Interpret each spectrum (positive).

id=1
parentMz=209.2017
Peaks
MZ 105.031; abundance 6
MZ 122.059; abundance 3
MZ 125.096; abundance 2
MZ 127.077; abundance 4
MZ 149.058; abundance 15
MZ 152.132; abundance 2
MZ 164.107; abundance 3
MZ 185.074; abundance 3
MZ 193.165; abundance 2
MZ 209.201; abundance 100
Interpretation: Ion formula probably C13H25N2+. A better scan would help confirm this. Retention 3.7 min.

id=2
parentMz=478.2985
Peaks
MZ 251.161; abundance 2
MZ 380.332; abundance 74; ann C27H42N+ loss of H2O4S
MZ 381.334; abundance 22
MZ 382.345; abundance 7; ann C27H44N+ loss of O4S
MZ 398.341; abundance 22; ann C27H44NO+ loss of SO3
MZ 399.347; abundance 6
MZ 400.356; abundance 3
MZ 478.299; abundance 100; ann precursor
Interpretation: Ion formula probably C27H44NO4S+. Likely class: Steroids and steroid derivatives. Retention 3.8 min.

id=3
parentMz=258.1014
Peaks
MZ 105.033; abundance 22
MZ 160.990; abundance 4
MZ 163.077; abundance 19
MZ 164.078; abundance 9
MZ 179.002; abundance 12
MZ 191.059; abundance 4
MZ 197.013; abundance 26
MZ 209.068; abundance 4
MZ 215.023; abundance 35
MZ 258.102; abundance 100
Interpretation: Probably not a sample metabolite as such: calcium adduct ion, CaC10H20NO4+. Retention 3.9 min.

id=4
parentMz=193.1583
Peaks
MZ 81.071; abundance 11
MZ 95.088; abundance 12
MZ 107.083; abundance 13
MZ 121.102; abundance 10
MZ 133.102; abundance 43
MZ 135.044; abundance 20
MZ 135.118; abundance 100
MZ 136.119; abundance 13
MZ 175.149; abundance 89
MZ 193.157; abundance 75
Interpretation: Ion formula C13H21O+; adduct and structure open. A better scan would help confirm this. Retention 3.7 min.

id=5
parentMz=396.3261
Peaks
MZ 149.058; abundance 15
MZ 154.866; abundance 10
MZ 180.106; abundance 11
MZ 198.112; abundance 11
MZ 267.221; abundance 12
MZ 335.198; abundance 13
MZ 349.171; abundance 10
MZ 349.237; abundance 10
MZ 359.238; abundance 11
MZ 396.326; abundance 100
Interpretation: Ion formula probably C27H42NO+. This ion alone may not settle the call. Retention 3.9 min.

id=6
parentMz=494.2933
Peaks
MZ 396.326; abundance 44; ann C27H42NO+ loss of H2O4S
MZ 397.330; abundance 16
MZ 398.332; abundance 2
MZ 414.337; abundance 87; ann C27H44NO2+ loss of SO3
MZ 415.340; abundance 26
MZ 416.343; abundance 4
MZ 494.294; abundance 100; ann precursor
Interpretation: C27H44NO5S+; most likely C27H43NO5S as [M+H]+. No structure assigned. Retention 3.6 min.

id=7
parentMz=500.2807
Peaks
MZ 261.110; abundance 76; ann C13H18NaO4+
MZ 262.114; abundance 12
MZ 263.116; abundance 3
MZ 368.150; abundance 2
MZ 380.330; abundance 47; ann C25H43NNa+ loss of C2O4S
MZ 381.336; abundance 20
MZ 382.350; abundance 9
MZ 383.346; abundance 3
MZ 438.223; abundance 2
MZ 500.281; abundance 100; ann precursor
Interpretation: Ion formula probably C27H43NNaO4S+. This ion alone may not settle the call. Retention 3.8 min.

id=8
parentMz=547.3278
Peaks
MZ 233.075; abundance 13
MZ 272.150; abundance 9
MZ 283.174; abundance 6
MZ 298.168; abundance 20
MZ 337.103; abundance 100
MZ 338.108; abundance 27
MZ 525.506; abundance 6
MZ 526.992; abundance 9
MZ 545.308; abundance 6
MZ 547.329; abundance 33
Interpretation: Ion formula probably C32H43N4O4+. A better scan would help confirm this. Retention 3.7 min.

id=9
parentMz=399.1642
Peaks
MZ 133.102; abundance 11
MZ 145.102; abundance 9
MZ 149.060; abundance 100; ann C9H9O2+
MZ 175.076; abundance 10
MZ 189.073; abundance 21
MZ 194.129; abundance 9
MZ 215.022; abundance 9
MZ 273.141; abundance 12
MZ 347.219; abundance 15
MZ 397.252; abundance 13
Interpretation: Ion formula probably C19H27O9+. A better scan would help confirm this. Retention 3.8 min.

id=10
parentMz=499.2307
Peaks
MZ 261.109; abundance 100; ann C13H18NaO4+
MZ 262.112; abundance 13
MZ 345.140; abundance 4
MZ 380.331; abundance 8
MZ 381.333; abundance 2
MZ 382.350; abundance 8
Interpretation: Ion formula probably C26H36NaO8+. A better scan would help confirm this. Retention 3.8 min.

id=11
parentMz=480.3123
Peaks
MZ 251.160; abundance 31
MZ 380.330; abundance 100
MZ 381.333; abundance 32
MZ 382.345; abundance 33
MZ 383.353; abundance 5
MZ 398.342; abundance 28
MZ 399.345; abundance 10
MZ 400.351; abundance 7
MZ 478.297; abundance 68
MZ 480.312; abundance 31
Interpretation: Ion formula probably C27H46NO4S+. A better scan would help confirm this. Retention 3.8 min.

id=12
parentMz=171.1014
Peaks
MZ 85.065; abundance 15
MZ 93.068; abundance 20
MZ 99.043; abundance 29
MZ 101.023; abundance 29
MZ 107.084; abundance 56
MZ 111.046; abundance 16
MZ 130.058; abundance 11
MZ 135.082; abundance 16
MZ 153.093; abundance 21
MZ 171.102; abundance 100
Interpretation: Ion formula C9H15O3+; adduct and structure open. Retention 3.9 min.

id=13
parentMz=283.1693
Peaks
MZ 107.050; abundance 100; ann C7H7O+ loss of C12H16O
MZ 117.072; abundance 7
MZ 124.079; abundance 8
MZ 131.047; abundance 6
MZ 149.060; abundance 9; ann C9H9O2+ loss of C10H14
MZ 178.956; abundance 7
MZ 189.125; abundance 16
MZ 281.096; abundance 7
MZ 281.176; abundance 10
MZ 283.170; abundance 29; ann precursor
Interpretation: Ion formula C19H23O2+; adduct and structure open. A better scan would help confirm this. Retention 3.6 min.

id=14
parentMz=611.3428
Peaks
MZ 150.089; abundance 37
MZ 166.083; abundance 11; ann C4H12N3O4+
MZ 168.102; abundance 69; ann C9H14NO2+
MZ 275.178; abundance 27; ann C21H23+
MZ 277.152; abundance 7
MZ 293.186; abundance 100; ann C16H25N2O3+
MZ 294.189; abundance 23
MZ 295.194; abundance 7
MZ 609.331; abundance 12
MZ 611.346; abundance 72; ann precursor
Interpretation: C33H47N4O7+; most likely C33H46N4O7 as [M+H]+. No structure assigned. Likely class: Tetrapyrroles and derivatives. A better scan would help confirm this. Retention 4.1 min.

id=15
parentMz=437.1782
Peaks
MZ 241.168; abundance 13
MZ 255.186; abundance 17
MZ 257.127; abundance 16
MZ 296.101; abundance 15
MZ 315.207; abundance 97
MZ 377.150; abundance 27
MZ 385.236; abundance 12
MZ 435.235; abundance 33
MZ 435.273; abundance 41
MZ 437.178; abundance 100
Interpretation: Ion formula probably C20H30NaO9+. A better scan would help confirm this. Much of the strong signal is not assigned to this ion. Retention 4.1 min.

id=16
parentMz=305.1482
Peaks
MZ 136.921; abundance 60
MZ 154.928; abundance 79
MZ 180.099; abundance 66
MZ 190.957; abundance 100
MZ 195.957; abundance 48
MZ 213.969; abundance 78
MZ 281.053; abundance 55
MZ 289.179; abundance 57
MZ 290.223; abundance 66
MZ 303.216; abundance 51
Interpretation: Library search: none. Formula: undetermined. Retention 3.6 min.

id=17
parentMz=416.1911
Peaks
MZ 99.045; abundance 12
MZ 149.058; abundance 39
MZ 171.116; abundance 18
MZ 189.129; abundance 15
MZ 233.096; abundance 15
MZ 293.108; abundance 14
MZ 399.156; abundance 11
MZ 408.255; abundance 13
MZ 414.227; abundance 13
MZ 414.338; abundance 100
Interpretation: Ion formula probably C20H26N5O5+. A better scan would help confirm this. Retention 3.8 min.

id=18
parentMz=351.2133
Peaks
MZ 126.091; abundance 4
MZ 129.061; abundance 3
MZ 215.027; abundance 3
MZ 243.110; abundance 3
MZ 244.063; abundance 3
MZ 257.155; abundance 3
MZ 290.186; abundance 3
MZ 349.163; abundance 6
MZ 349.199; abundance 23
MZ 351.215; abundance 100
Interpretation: Ion formula probably C18H32NaO5+. A better scan would help confirm this. Retention 3.6 min.

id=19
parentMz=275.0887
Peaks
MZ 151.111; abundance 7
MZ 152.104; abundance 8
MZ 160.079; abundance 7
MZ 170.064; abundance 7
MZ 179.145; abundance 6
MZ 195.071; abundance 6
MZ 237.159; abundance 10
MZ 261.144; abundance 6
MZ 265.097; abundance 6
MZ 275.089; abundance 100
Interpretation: Ion formula probably C13H16NaO5+. This ion alone may not settle the call. Retention 4.1 min.

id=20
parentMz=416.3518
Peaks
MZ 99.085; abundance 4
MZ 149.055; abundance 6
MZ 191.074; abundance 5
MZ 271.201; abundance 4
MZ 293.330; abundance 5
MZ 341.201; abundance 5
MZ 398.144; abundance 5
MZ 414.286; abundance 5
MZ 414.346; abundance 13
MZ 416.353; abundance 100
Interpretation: Ion formula probably C27H46NO2+. A better scan would help confirm this. Retention 3.7 min.

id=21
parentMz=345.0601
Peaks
MZ 105.033; abundance 28; ann C7H5O+
MZ 150.087; abundance 8
MZ 163.075; abundance 47
MZ 164.077; abundance 10
MZ 273.039; abundance 10; ann C14H9O6+ loss of C3H4O2
MZ 285.035; abundance 11
MZ 325.149; abundance 7
MZ 330.036; abundance 77; ann C16H10O8+•
MZ 331.036; abundance 14
MZ 345.060; abundance 100; ann precursor
Interpretation: Ion formula probably C17H13O8+. Retention 4.1 min.
Candidates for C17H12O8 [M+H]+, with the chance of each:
- COc1cc2c(=O)oc3c(OC)c(O)cc4c(=O)oc(c1OC)c2c34: 0.07
- 5,3',4'-Trihydroxy-3-methoxy-6,7-methylenedioxyflavone, COc1c(-c2ccc(O)c(O)c2)oc2cc3c(c(O)c2c1=O)OCO3: 0.04
- not listed: 0.89

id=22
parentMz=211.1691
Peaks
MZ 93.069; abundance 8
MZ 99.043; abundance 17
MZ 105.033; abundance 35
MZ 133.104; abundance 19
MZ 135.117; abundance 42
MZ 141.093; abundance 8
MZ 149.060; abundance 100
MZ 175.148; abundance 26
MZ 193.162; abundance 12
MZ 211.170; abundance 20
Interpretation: Ion formula C13H23O2+; adduct and structure open. A better scan would help confirm this. Retention 3.8 min.

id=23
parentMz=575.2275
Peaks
MZ 261.110; abundance 40; ann C13H18NaO4+
MZ 262.113; abundance 9
MZ 337.105; abundance 100; ann C18H18NaO5+
MZ 338.108; abundance 23
Interpretation: Ion formula probably C31H36NaO9+. Retention 3.9 min.

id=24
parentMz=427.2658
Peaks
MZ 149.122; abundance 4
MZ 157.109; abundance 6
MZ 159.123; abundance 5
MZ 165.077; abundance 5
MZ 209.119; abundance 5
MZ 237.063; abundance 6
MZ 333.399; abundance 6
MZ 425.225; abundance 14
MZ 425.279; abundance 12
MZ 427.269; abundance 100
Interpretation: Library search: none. Formula: undetermined. Low-mass fragments fit 159.123 C6H15N4O+. Retention 3.8 min.

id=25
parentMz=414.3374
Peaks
MZ 89.058; abundance 3
MZ 149.060; abundance 40; ann C9H9O2+
MZ 189.077; abundance 4
MZ 193.080; abundance 4
MZ 379.261; abundance 3
MZ 395.247; abundance 4
MZ 397.269; abundance 3
MZ 399.169; abundance 6
MZ 412.274; abundance 3
MZ 414.336; abundance 100; ann precursor
Interpretation: Ion formula probably C27H44NO2+. A better scan would help confirm this. Retention 3.8 min.

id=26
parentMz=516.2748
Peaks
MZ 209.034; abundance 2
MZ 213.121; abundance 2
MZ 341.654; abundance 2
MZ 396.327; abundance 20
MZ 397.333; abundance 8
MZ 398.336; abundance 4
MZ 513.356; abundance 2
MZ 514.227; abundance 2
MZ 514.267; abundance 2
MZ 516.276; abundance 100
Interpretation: Ion formula probably C27H43NNaO5S+. This ion alone may not settle the call. Retention 3.6 min.

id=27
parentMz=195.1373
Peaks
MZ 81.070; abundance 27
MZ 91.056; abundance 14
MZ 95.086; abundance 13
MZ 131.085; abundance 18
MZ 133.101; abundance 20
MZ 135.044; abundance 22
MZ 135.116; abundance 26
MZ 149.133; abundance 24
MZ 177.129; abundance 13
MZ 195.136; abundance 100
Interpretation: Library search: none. Ranked ion formulas (unconfirmed): C12H19O2+ (33% of fragment height). Assuming C12H19O2+: peaks explained: 149.133 C11H17+, 135.116 C10H15+, 133.101 C10H13+, 131.085 C10H11+, 81.070 C6H9+. Precursor loses CH2O2 to 149.133, C2H4O2 to 135.116. Retention 4.0 min.

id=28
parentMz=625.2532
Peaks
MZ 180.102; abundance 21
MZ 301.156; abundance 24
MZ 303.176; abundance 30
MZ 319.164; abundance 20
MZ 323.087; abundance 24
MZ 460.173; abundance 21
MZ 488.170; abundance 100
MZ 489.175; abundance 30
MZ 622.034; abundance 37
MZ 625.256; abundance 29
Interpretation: Ion formula probably C36H37N2O8+. A better scan would help confirm this. Retention 3.6 min.

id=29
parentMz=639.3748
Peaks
MZ 301.157; abundance 10
MZ 343.164; abundance 29; ann C19H23N2O4+
MZ 344.171; abundance 42; ann C16H26NO7+
MZ 345.182; abundance 11; ann C22H23N3O+•
MZ 468.247; abundance 59; ann C26H34N3O5+ loss of C9H17NO2
MZ 469.259; abundance 32; ann C28H37O6+ loss of C7H14N4O
MZ 593.335; abundance 89
MZ 594.332; abundance 34
MZ 637.241; abundance 9
MZ 639.377; abundance 100; ann precursor
Interpretation: C35H51N4O7+; most likely C35H50N4O7 as [M+H]+. No structure assigned. Likely class: Tetrapyrroles and derivatives. Retention 3.6 min.

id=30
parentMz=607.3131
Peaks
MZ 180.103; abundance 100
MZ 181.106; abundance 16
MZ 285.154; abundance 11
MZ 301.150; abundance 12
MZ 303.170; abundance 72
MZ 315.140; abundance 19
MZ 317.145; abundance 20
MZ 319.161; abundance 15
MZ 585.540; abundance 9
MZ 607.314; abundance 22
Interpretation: Ion formula probably C33H43N4O7+. Retention 3.7 min.

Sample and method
Organism or sample type: Homo sapiens
MS platform: maXis
Study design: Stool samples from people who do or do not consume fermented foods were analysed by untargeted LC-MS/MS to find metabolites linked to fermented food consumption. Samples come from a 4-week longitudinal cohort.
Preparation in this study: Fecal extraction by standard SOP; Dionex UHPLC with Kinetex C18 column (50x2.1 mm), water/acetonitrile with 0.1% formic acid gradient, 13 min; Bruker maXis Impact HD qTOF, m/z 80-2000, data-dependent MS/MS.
Material: feces
Title: Danone fermentation study
MassIVE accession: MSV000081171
